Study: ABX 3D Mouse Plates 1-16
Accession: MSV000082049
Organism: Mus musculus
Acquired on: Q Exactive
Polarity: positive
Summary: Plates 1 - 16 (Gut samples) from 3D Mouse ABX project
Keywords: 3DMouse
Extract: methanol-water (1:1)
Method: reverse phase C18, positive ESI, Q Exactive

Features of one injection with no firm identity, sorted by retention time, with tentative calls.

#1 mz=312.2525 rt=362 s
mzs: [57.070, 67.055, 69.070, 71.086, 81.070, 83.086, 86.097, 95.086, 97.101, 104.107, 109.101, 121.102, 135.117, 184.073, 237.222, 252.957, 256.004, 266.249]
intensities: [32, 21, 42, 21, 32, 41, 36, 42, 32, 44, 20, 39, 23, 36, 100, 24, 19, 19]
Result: Mass differences fit CH2O2 to 266.249, C2H5NO2 to 237.222. Tentative formulas, best first: C18H34NO3+ (86% of fragment height). Assuming C18H34NO3+: peaks explained: 266.249 C17H32NO+, 237.222 C16H29O+, 135.117 C10H15+, 121.102 C9H13+, 109.101 C8H13+, 104.107 C5H14NO+, 97.101 C7H13+, 95.086 C7H11+, 86.097 C5H12N+, 83.086 C6H11+, 81.070 C6H9+, 71.086 C5H11+, 69.070 C5H9+, 67.055 C5H7+, 57.070 C4H9+.

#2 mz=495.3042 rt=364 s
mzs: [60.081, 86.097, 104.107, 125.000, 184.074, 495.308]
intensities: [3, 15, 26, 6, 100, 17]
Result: Small ions: 104.107 C5H14NO+, 86.097 C5H12N+.

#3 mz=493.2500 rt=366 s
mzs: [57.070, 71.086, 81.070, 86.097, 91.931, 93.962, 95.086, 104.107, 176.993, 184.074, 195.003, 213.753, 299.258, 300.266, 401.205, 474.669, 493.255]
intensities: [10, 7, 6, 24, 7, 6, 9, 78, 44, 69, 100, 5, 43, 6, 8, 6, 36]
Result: Small ions: 104.107 C5H14NO+, 95.086 C7H11+, 86.097 C5H12N+, 81.070 C6H9+, 71.086 C5H11+, 57.070 C4H9+.

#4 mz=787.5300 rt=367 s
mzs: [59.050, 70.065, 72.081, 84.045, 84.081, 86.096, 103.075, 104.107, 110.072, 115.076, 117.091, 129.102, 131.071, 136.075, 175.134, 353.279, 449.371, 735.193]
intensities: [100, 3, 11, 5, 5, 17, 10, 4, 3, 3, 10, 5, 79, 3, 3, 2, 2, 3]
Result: Small ions: 131.071 C6H11O3+, 117.091 C6H13O2+, 103.075 C5H11O2+, 86.096 C5H12N+, 72.081 C4H10N+, 59.050 C3H7O+.

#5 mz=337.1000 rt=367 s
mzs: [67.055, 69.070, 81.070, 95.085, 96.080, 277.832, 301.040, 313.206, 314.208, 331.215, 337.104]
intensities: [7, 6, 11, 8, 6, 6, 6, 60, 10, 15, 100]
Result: Small ions: 95.085 C7H11+, 81.070 C6H9+, 69.070 C5H9+, 67.055 C5H7+.

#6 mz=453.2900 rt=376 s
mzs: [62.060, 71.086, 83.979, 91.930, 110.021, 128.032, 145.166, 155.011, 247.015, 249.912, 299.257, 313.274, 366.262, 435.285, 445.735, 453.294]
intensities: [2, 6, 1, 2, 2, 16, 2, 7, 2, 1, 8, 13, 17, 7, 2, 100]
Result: Small ions: 71.086 C5H11+, 62.060 C2H8NO+.

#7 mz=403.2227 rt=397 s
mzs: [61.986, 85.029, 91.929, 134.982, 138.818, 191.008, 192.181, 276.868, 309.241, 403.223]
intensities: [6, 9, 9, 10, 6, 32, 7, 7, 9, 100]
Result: Tentative composition C18H37NaO6P+.
Fragment ions: 85.029 = C4H5O2+; 134.982 = CH5NaO4P+; 191.008 = C4H9NaO5P+; 309.241 = C17H34NaO3+; 403.223 = C18H37NaO6P+ precursor

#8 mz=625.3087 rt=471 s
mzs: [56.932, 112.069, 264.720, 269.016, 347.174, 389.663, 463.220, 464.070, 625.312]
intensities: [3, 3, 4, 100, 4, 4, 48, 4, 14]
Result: Tentative formulas, best first: C32H46N2NaO9+ (67% of fragment height).

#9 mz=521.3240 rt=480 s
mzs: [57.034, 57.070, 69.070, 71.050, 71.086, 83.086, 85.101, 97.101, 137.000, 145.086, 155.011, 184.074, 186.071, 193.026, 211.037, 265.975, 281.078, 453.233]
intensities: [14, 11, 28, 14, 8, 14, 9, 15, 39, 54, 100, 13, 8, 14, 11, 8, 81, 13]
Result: Tentative composition C26H50O8P+. Another ion of the same compound would help confirm this.
Fragment ions: 57.034 = C3H5O+; 57.070 = C4H9+; 69.070 = C5H9+; 71.050 = C4H7O+; 71.086 = C5H11+; 83.086 = C6H11+; 85.101 = C6H13+; 97.101 = C7H13+; 137.000 = C3H6O4P+; 145.086 = C7H13O3+; 155.011 = C3H8O5P+; 184.074 = C9H12O4+•; 193.026 = C6H10O5P+; 211.037 = C6H12O6P+; 281.078 = C10H18O7P+

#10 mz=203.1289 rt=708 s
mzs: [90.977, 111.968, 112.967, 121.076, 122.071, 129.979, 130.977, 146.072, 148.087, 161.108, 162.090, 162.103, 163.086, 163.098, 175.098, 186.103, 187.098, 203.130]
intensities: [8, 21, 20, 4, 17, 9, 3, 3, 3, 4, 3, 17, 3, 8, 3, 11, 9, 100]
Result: Tentative composition C11H15N4+.
Fragment ions: 121.076 = C7H9N2+; 122.071 = C6H8N3+; 146.072 = C8H8N3+; 148.087 = C8H10N3+; 161.108 = C10H13N2+; 162.090 = C8H10N4+•; 162.103 = C9H12N3+; 163.098 = C8H11N4+; 175.098 = C9H11N4+; 186.103 = C11H12N3+; 187.098 = C10H11N4+; 203.130 = C11H15N4+ precursor

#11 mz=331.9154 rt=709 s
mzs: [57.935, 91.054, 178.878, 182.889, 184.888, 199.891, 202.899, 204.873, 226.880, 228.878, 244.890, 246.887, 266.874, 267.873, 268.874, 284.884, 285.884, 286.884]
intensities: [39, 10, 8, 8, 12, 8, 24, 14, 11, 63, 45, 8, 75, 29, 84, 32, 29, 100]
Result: Reads as inorganic or metal-containing ion.
